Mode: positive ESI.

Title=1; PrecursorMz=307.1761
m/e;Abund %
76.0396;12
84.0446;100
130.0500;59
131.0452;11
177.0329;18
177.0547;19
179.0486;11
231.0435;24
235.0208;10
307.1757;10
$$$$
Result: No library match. Formula candidates: C15H23N4O3+ (score 0.69, explains 58%). The first would be C15H22N4O3 as [M+H]+. Small ions: 130.0500 C5H8NO3+, 84.0446 C4H6NO+, 76.0396 C2H6NO2+. Commonly read as 84.0446 (glutamate or glutamine fragment), though other structures fit. RT = 241 s

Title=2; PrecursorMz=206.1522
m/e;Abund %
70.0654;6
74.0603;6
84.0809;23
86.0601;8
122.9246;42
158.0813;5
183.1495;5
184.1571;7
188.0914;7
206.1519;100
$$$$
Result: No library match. Formula: undetermined. Small ions: 86.0601 C4H8NO+, 84.0809 C5H10N+, 74.0603 C3H8NO+, 70.0654 C4H8N+. Commonly read as 84.0809 (lysine or pipecolate immonium), though other structures fit. RT = 62 s

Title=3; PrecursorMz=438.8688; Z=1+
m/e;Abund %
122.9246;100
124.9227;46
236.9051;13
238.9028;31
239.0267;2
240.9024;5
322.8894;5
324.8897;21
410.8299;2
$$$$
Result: Likely inorganic or metal-containing ion. RT = 55 s

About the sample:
Source: Solanum lycopersicum
Mass spectrometer: Q Exactive
Preparation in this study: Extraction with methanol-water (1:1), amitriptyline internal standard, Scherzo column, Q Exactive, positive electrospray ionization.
Run details: extract: methanol-water (1:1); time: 48h; method: Scherzo column, positive ESI, Q Exactive; material: Seedling
Project: Tomato Endophyte Positive Mode
